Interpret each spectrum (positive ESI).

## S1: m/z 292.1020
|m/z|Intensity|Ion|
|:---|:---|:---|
|121.0284|1000|C7H5O2+|
|274.0911|635||
|167.0337|474|C8H7O4+|
|197.0442|453|C9H9O5+ (loss of C2H9NO3)|
|292.1010|377|C11H18NO8+ precursor|
|60.0451|267|C2H6NO+|
|232.0813|258|C9H14NO6+ (loss of C2H4O2)|
|112.0394|225|C5H6NO2+|
|214.0710|217|C9H12NO5+ (loss of C2H6O3)|
|68.0501|216|C4H6N+|
|179.0333|213|C9H7O4+|
|150.0548|198|C8H8NO2+|
|151.0385|196|C8H7O3+|
|84.0449|187|C4H6NO+|
|196.0597|177|C9H10NO4+ (loss of C2H8O4)|
|103.0394|165|C4H7O3+|
|85.0288|158|C4H5O2+|
|126.0550|150|C6H8NO2+|
|269.0561|142||
|123.0444|141|C7H7O2+|
|96.0447|138|C5H6NO+|
|136.0392|137|C7H6NO2+|
ID: [M+H-H2O]+ of C11H19NO9; best candidate, uncertain: N-acetylneuraminate, CC(=O)NC1C(O)CC(O)(C(=O)O)OC1C(O)C(O)CO. (p = 0.52). Elutes at 204 s.
Candidates, with the chance of each: 0.52 N-acetylneuraminate, CC(=O)NC1C(O)CC(O)(C(=O)O)OC1C(O)C(O)CO as [M+H-H2O]+; 0.15 5-N-Acetyl-2-deoxy-2,3-didehydro-neuraminic acid, CC(=O)NC1C(O)C=C(C(=O)O)OC1C(O)C(O)CO as [M+H]+; 0.05 CC(=O)NC1C(O)CC2(O)OC1C(C(O)CO)OC2=O as [M+H]+; 0.05 CC(=O)NC1C2CC(O)(OC1C(O)C(O)CO)C(=O)O2 as [M+H]+; 0.05 CC(=O)NC(C(O)C(O)CO)C1OC(O)(C(=O)O)CC1O as [M+H-H2O]+; 0.18 other

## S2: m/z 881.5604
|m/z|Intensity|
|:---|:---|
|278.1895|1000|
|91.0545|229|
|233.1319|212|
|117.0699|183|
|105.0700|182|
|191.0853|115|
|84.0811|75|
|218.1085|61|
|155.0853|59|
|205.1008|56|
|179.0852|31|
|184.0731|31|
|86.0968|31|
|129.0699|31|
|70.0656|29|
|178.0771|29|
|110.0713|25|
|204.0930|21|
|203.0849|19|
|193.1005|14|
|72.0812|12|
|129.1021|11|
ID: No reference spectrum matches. No confident formula. Small ions: 155.0853 C12H11+, 117.0699 C9H9+, 105.0700 C8H9+, 91.0545 C7H7+, 84.0811 C5H10N+. Elutes at 209 s.

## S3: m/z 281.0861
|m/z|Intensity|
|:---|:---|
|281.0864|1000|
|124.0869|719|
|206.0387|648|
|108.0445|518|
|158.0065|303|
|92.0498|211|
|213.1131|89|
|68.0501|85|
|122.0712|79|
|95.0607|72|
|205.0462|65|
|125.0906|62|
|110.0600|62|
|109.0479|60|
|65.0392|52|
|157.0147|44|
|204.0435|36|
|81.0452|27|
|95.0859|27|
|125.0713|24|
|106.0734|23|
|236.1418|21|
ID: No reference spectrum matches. No confident formula. Small ions: 124.0869 C6H10N3+, 122.0712 C6H8N3+, 110.0600 C6H8NO+, 95.0607 C5H7N2+, 68.0501 C4H6N+, 65.0392 C5H5+. Elutes at 210 s.

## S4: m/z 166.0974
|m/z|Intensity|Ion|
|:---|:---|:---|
|124.0869|1000|C6H10N3+ (loss of C2H2O)|
|166.0972|411|C8H12N3O+ precursor|
|120.0807|124||
|84.0448|90|C4H6NO+ (loss of C4H6N2)|
|125.0820|89||
|124.9998|76||
|125.0709|63|C6H9N2O+ (loss of C2H3N)|
|83.0608|45|C4H7N2+ (loss of C4H5NO)|
|107.0605|42|C6H7N2+ (loss of C2H5NO)|
|148.0863|39||
|142.9669|35||
|149.0708|28||
|125.0152|26||
|98.9842|20||
|86.0967|12||
|149.0813|12||
|109.0763|11||
ID: Ion C8H12N3O+, likely [M+H]+ of C8H11N3O; structure open. (p = 0.85). Elutes at 235 s.

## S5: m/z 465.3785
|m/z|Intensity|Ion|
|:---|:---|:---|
|89.0601|1000||
|133.0858|565||
|283.1743|278||
|442.1553|157||
|177.1119|144||
|460.1657|142||
|437.1487|123||
|116.9720|119||
|131.0002|84||
|419.1371|70||
|218.0598|64||
|194.0235|59||
|116.9845|57||
|143.0000|54||
|239.1480|52||
|424.1443|49||
|57.0705|42|C4H9+|
|184.0733|42||
|191.0361|39||
|130.0862|38||
|401.1284|37||
|193.0149|35||
ID: Tentative composition C25H53O7+. Another ion of the same compound would help confirm this. (p = 0.73). Elutes at 260 s.

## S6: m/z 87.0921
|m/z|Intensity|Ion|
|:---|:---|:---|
|87.0920|1000|C4H11N2+ precursor|
|70.0657|478|C4H8N+ (loss of NH3)|
|59.0609|58|C2H7N2+ (loss of C2H4)|
|69.9673|57||
|59.0498|18||
|69.0341|10||
ID: Ion C4H11N2+, likely [M+H]+ of C4H10N2; structure open. (p = 0.85). Elutes at 262 s.

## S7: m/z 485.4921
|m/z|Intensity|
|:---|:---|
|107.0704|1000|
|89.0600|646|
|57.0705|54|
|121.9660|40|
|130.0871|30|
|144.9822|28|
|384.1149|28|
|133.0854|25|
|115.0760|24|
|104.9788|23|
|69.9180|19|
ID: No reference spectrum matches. Candidate ion formulas, none certain: C31H65O3+ (65% of fragment height). Top candidate: [M+H]+ of C31H64O3. Under C31H65O3+: assigned ions: 107.0704 C4H11O3+, 57.0705 C4H9+. Elutes at 266 s.

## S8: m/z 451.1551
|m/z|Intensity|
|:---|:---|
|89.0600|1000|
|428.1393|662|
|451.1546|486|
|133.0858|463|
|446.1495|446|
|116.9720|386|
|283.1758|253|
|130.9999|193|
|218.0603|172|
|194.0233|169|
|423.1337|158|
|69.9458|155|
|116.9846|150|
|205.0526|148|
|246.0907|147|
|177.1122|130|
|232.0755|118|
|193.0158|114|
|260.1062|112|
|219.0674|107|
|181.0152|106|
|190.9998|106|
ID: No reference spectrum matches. No confident formula. Small ions: 133.0858 C6H13O3+, 89.0600 C4H9O2+. Elutes at 266 s.

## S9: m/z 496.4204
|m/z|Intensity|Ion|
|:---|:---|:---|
|89.0601|1000||
|283.1743|773|C12H27O7+|
|133.0859|480||
|177.1120|179||
|184.0732|146||
|104.1071|129||
|432.1321|83||
|86.0968|68||
|57.0706|42|C4H9+|
|455.1498|42||
|239.1489|40||
|130.0863|39||
|450.1471|39||
|195.1226|33||
|124.9995|32||
|87.0444|29||
|71.0858|23||
|60.0814|17||
|73.0289|17||
|90.0634|16||
|134.0891|15||
|496.4178|13|C26H58NO7+ precursor|
ID: Ion C26H58NO7+, likely [M+NH4]+ of C26H54O7; structure open. (p = 0.89). Elutes at 277 s.
Candidates for C26H54O7 [M+NH4]+, with the chance of each: 0.30 3,6,9,12,15,18-Hexaoxadotriacontan-1-ol, CCCCCCCCCCCCCCOCCOCCOCCOCCOCCOCCO; 0.07 CCCCCCCCCCCCC(C)OCCOCCOCCOCCOCCOCCO (in silico); 0.63 other

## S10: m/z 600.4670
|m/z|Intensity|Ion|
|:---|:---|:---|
|89.0600|1000|C4H9O2+|
|133.0859|639|C6H13O3+|
|415.2524|366||
|177.1117|201|C8H17O4+|
|264.2680|172|C18H34N+|
|81.0704|115|C6H9+|
|67.0549|106|C5H7+|
|87.0445|77|C4H7O2+|
|91.0545|64|C7H7+|
|221.1378|62|C10H21O5+|
|57.0705|60|C4H9+|
|95.0860|37||
|105.0704|36||
|79.0548|32||
|93.0701|31||
|214.2527|30||
|71.0862|29||
|314.2786|26||
|55.0547|25||
|371.2274|24||
|327.2003|23||
|107.0859|22||
ID: [M+NH4]+ of C30H62O10; probably Polidocanol, CCCCCCCCCCCCOCCOCCOCCOCCOCCOCCOCCOCCOCCO or a near isomer. (p = 0.83). Elutes at 287 s.
Candidates for C30H62O10 [M+NH4]+, with the chance of each: 0.83 Polidocanol, CCCCCCCCCCCCOCCOCCOCCOCCOCCOCCOCCOCCOCCO; 0.17 other

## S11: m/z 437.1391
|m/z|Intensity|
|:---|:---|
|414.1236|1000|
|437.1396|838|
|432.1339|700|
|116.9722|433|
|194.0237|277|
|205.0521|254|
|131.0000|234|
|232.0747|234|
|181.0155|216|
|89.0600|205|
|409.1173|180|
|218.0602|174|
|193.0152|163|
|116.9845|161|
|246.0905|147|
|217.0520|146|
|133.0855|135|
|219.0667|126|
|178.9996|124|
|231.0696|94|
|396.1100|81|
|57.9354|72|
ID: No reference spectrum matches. No confident formula. Small ions: 89.0600 C4H9O2+. Elutes at 293 s.

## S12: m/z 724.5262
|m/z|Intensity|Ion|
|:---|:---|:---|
|361.2726|1000||
|91.0545|400|C7H7+|
|67.0548|359|C5H7+|
|364.2600|339|C22H36O4+•|
|79.0546|332|C6H7+|
|81.0703|322|C6H9+|
|93.0702|267|C7H9+|
|95.0857|261|C7H11+|
|105.0700|226|C8H9+|
|119.0855|205|C9H11+|
|69.0705|181|C5H9+|
|266.2837|170|C18H36N+|
|55.0549|146|C4H7+|
|107.0857|126|C8H11+|
|203.1791|117|C15H23+|
|121.1012|112|C9H13+|
|133.1010|107|C10H13+|
|109.1015|96|C8H13+|
|131.0852|86|C10H11+|
|117.0700|82|C9H9+|
|57.0705|81|C4H9+|
|57.0342|73|C3H5O+|
ID: Composition C41H75NO7P+; not identified further. (p = 1.00). Elutes at 301 s.

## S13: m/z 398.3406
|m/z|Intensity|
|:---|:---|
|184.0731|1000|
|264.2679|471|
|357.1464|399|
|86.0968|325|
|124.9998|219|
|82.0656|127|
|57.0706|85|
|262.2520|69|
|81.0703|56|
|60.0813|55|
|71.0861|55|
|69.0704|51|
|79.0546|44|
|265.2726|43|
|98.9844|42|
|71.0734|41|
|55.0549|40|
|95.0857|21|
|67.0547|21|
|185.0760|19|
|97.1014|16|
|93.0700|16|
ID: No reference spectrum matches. No confident formula. Small ions: 86.0968 C5H12N+, 82.0656 C5H8N+, 81.0703 C6H9+, 71.0861 C5H11+, 69.0704 C5H9+, 60.0813 C3H10N+, 57.0706 C4H9+. Elutes at 309 s.

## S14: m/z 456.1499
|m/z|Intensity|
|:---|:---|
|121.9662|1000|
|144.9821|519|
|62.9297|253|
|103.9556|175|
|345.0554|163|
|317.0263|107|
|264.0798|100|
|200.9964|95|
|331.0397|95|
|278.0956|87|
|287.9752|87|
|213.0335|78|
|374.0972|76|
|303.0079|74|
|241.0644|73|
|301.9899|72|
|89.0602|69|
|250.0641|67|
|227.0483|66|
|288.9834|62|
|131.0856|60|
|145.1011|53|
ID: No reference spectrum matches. No confident formula. Small ions: 145.1011 C11H13+, 131.0856 C10H11+, 89.0602 C4H9O2+. Elutes at 312 s.

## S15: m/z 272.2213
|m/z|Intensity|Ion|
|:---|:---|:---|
|90.0553|1000|C3H8NO2+|
|254.2471|222||
|57.0705|113|C4H9+|
|100.0760|70|C5H10NO+|
|71.0861|61|C5H11+|
|86.0605|61|C4H8NO+|
|95.0859|51|C7H11+|
|148.0869|22||
|230.1396|18||
|55.0550|16||
|67.0549|16||
|102.8973|15||
|58.0658|15||
|97.1011|13||
|83.0920|13||
|109.1014|13||
ID: A weak lead: FA 12:0 amide of alanine, C15H29NO3, [M+H]+. (p = 0.89). Elutes at 316 s.

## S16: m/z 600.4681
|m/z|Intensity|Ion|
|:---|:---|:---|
|89.0600|1000|C4H9O2+|
|133.0858|543|C6H13O3+|
|415.2521|329||
|177.1117|202|C8H17O4+|
|67.0547|134|C5H7+|
|264.2681|97|C18H34N+|
|95.0857|87|C7H11+|
|81.0703|71|C6H9+|
|87.0445|65|C4H7O2+|
|57.0705|61|C4H9+|
|221.1389|56|C10H21O5+|
|79.0548|35||
|91.0547|35||
|130.0862|32||
|119.0852|32||
|313.2737|29||
|71.0859|28||
|93.0699|28||
|83.0859|26||
|314.2752|23||
|69.0704|23||
|327.2032|21||
ID: [M+NH4]+ of C30H62O10; probably Polidocanol, CCCCCCCCCCCCOCCOCCOCCOCCOCCOCCOCCOCCOCCO or a near isomer. (p = 0.83). Elutes at 317 s.
Candidates for C30H62O10 [M+NH4]+, with the chance of each: 0.83 Polidocanol, CCCCCCCCCCCCOCCOCCOCCOCCOCCOCCOCCOCCOCCO; 0.17 other

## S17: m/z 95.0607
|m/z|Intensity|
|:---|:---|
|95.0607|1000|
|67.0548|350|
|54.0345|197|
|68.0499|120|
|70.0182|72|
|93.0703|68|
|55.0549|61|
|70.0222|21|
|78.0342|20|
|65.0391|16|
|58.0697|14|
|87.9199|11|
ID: Composition C5H7N2+; not identified further. Elutes at 332 s.

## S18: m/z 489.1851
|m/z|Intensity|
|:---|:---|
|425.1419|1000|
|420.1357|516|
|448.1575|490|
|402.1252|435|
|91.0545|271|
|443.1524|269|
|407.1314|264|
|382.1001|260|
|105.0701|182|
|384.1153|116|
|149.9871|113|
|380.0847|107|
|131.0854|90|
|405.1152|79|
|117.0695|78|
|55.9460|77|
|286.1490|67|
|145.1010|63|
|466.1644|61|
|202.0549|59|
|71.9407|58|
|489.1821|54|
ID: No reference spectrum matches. No confident formula. Small ions: 145.1010 C11H13+, 131.0854 C10H11+, 117.0695 C9H9+, 105.0701 C8H9+, 91.0545 C7H7+. Elutes at 340 s.

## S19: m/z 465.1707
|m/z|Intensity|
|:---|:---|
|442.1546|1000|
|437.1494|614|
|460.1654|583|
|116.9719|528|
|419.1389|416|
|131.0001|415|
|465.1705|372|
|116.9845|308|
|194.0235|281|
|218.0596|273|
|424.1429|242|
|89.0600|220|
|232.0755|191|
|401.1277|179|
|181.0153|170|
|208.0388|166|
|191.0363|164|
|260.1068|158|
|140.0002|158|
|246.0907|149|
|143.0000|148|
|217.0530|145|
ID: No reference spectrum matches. No confident formula. Small ions: 89.0600 C4H9O2+. Elutes at 344 s.

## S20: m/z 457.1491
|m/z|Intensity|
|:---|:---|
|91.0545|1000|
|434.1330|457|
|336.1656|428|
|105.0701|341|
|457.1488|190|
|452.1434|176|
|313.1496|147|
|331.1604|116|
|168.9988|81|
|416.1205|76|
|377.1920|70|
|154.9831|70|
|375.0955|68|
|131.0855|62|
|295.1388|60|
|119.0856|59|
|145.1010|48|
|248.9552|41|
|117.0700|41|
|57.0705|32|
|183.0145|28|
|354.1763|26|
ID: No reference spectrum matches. No confident formula. Small ions: 131.0855 C10H11+, 119.0856 C9H11+, 105.0701 C8H9+, 91.0545 C7H7+. Elutes at 349 s.

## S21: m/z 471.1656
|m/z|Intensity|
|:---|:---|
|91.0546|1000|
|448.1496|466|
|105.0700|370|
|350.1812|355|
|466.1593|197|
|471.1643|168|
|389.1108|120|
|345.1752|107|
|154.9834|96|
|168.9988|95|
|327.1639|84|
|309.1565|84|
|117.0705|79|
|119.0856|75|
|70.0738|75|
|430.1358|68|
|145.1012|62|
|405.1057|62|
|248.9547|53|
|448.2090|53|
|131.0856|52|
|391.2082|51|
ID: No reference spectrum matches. No confident formula. Small ions: 145.1012 C11H13+, 131.0856 C10H11+, 119.0856 C9H11+, 117.0705 C9H9+, 105.0700 C8H9+, 91.0546 C7H7+. Elutes at 362 s.

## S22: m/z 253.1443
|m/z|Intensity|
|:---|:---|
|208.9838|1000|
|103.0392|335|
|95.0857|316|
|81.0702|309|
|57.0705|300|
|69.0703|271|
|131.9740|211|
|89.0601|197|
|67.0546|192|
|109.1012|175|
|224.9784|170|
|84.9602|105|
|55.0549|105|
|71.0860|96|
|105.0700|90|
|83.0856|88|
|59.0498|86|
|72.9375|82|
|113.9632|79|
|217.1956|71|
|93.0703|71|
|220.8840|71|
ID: Tentative composition C15H17N4+. The call may need more than this one scan. Elutes at 381 s.

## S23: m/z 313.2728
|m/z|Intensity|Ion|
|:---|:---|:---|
|313.2723|1000|C19H37O3+ precursor|
|57.0705|374|C4H9+|
|84.9601|191||
|71.0860|190|C5H11+|
|91.0545|171|C7H7+|
|95.0859|158|C7H11+|
|248.9002|145||
|85.1017|144|C6H13+|
|81.0703|138|C6H9+|
|69.0703|107|C5H9+|
|57.0342|107|C3H5O+|
|67.0548|95|C5H7+|
|83.0858|94|C6H11+|
|55.0548|85|C4H7+|
|149.0228|76||
|192.9102|74||
|109.1015|38|C8H13+|
|257.2456|36||
|174.8995|35||
|239.2362|35||
|97.1012|34|C7H13+|
|220.9044|32||
ID: A weak lead: MG 16:0, C19H38O4, [M+H-H2O]+. (p = 0.54). Elutes at 429 s.

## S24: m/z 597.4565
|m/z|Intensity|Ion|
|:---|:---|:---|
|89.0600|1000|C4H9O2+|
|133.0860|797|C6H13O3+|
|71.0191|102||
|177.1119|92|C8H17O4+|
|87.0440|90|C4H7O2+|
|180.8846|49||
|468.1338|49||
|331.8519|46||
|309.9337|45||
|511.6784|45||
|131.8343|45||
|71.0158|44||
ID: Ion C31H65O10+, likely [M+H]+ of C31H64O10; structure open. (p = 0.90). Elutes at 450 s.
Candidates for C31H64O10 [M+H]+, with the chance of each: 0.15 CCCCCCCCCCCCCOCCOCCOCCOCCOCCOCCOCCOCCOCCO; 0.85 other

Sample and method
Mass spectrometer: q-exactive plus
Run type: standard
Title: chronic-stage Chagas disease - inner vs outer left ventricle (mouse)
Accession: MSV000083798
